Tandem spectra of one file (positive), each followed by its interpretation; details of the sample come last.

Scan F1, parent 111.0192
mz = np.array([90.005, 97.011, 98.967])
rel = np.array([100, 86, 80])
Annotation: Tentative composition C2H8O3P+. This scan alone may not settle the call. Some main peaks are unassigned, so the spectrum may be mixed. Retention time: 6.7 min.

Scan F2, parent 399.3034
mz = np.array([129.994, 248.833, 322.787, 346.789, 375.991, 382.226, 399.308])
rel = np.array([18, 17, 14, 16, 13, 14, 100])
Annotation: Tentative composition C21H44NaO5+. This ion alone may not settle the call. Retention time: 6.9 min.

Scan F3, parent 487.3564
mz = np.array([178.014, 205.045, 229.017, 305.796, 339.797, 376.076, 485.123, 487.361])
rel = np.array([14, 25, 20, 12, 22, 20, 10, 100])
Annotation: Tentative composition C25H52NaO7+. This ion alone may not settle the call. Some main peaks are unassigned, so the spectrum may be mixed. Retention time: 6.9 min.

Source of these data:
Mass spectrometer: maXis
Method: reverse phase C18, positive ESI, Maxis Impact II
Run type: blank
Title: Lululemon clothes study
